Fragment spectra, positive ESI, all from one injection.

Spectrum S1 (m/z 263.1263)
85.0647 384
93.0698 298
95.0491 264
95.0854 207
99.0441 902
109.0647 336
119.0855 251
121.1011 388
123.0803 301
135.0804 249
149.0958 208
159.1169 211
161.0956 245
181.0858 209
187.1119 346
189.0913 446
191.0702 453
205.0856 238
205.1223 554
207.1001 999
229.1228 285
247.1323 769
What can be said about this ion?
Ion formula probably C13H20NaO4+. Another ion of the same compound would help confirm this. Observed at 3.0 min.
Peak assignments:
85.0647: C5H9O+
93.0698: C7H9+
95.0491: C6H7O+
95.0854: C7H11+
99.0441: C5H7O2+
109.0647: C7H9O+
119.0855: C9H11+
121.1011: C9H13+
123.0803: C8H11O+
135.0804: C9H11O+
149.0958: C10H13O+
159.1169: C12H15+
161.0956: C11H13O+
181.0858: C10H13O3+
187.1119: C13H15O+
189.0913: C12H13O2+
205.1223: C13H17O2+

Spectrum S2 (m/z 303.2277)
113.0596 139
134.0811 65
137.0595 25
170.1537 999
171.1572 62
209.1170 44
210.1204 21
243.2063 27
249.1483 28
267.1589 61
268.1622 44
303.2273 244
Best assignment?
Likely formula C15H30N2O4 ([M+H]+, ion C15H31N2O4+). Observed at 3.5 min.
Possible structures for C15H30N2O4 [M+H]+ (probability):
0.48 CCCCCCCC(=O)NCCN(CCO)CCC(=O)O
0.52 none of these
Peak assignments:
113.0596: C6H9O2+
134.0811: C5H12NO3+
170.1537: C10H20NO+
303.2273: precursor

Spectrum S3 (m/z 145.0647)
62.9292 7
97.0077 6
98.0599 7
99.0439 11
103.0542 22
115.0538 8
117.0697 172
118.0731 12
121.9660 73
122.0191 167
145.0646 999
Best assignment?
Ion formula probably C10H9O+. Another ion of the same compound would help confirm this. Observed at 4.5 min.

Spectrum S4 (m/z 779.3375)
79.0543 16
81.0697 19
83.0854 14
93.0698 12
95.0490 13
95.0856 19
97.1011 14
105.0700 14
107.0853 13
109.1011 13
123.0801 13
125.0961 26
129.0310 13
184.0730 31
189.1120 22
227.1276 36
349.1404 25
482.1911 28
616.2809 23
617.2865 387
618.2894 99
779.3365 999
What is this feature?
Precursor loses C6H10O5 to 617.2865. Fragments with one fitting formula: 125.0961 C8H13O+. Observed at 5.4 min.

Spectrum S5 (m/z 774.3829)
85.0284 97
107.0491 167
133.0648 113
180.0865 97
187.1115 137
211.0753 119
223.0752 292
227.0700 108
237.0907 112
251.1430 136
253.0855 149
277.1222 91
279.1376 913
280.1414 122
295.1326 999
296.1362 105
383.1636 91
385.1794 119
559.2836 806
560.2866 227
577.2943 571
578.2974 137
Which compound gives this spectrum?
Fragments with one fitting formula: 107.0491 C7H7O+, 85.0284 C4H5O2+. Observed at 5.4 min.

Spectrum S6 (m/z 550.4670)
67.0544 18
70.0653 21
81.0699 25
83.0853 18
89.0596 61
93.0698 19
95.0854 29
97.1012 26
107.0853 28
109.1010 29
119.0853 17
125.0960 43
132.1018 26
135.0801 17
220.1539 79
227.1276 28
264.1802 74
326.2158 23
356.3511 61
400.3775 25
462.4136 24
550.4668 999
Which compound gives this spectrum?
Candidate ion formulas, none certain: C30H64NO7+ 0.87. If C30H64NO7+: assigned ions: 462.4136 C26H56NO5+, 400.3775 C24H50NO3+, 356.3511 C22H46NO2+, 264.1802 C12H26NO5+, 227.1276 C12H19O4+, 220.1539 C10H22NO4+, 135.0801 C9H11O+, 125.0960 C8H13O+, 119.0853 C9H11+, 109.1010 C8H13+, 107.0853 C8H11+, 97.1012 C7H13+, 95.0854 C7H11+, 93.0698 C7H9+, 83.0853 C6H11+, 81.0699 C6H9+, 67.0544 C5H7+. Observed at 6.3 min.

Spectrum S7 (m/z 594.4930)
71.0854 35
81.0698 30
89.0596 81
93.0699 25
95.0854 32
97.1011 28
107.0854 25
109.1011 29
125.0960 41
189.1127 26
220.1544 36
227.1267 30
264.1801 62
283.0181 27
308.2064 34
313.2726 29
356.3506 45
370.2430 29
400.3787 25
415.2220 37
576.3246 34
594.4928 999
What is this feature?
Ion formula probably C32H68NO8+. Observed at 6.4 min.
Peak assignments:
71.0854: C5H11+
81.0698: C6H9+
93.0699: C7H9+
95.0854: C7H11+
97.1011: C7H13+
107.0854: C8H11+
109.1011: C8H13+
125.0960: C8H13O+
189.1127: C9H17O4+
220.1544: C10H22NO4+
227.1267: C12H19O4+
264.1801: C12H26NO5+
308.2064: C14H30NO6+
313.2726: C19H37O3+
370.2430: C16H36NO8+
400.3787: C24H50NO3+
594.4928: precursor

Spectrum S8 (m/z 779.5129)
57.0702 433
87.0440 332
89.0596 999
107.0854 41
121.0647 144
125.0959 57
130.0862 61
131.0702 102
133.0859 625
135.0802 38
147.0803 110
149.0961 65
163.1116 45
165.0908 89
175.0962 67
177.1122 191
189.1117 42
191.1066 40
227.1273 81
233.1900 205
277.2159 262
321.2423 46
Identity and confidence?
Tentatively Triton X-100.13, CC(C)(C)CC(C)(C)c1ccc(OCCOCCOCCOCCOCCOCCOCCOCCOCCOCCOCCOCCOCCO)cc1 (C40H74O14, [M+H]+). Class: Benzene and substituted derivatives. Observed at 6.6 min.
Possible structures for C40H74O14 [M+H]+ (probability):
0.53 Triton X-100.13, CC(C)(C)CC(C)(C)c1ccc(OCCOCCOCCOCCOCCOCCOCCOCCOCCOCCOCCOCCOCCO)cc1
0.05 CCCCCCCCc1ccc(OCCOCCOCCOCCOCCOCCOCCOCCOCCOCCOCCOCCOCCO)cc1
0.42 none of these
Peak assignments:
57.0702: C4H9+
87.0440: C4H7O2+
89.0596: C4H9O2+
107.0854: C8H11+
121.0647: C8H9O+
125.0959: C8H13O+
131.0702: C6H11O3+
133.0859: C6H13O3+
147.0803: C10H11O+
149.0961: C10H13O+
163.1116: C11H15O+
165.0908: C10H13O2+
175.0962: C8H15O4+
177.1122: C8H17O4+
189.1117: C9H17O4+
191.1066: C12H15O2+
227.1273: C12H19O4+
233.1900: C16H25O+
277.2159: C18H29O2+
321.2423: C20H33O3+

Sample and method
Source given for the study: built environment
MS platform: Q Exactive
Material: plastic surface swab
Method: C18 positive ESI Q Exactive Plus
Surface location: counter top
Extract: 50% ethanol
Setting: office building
Project: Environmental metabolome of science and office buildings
Tags: built environment
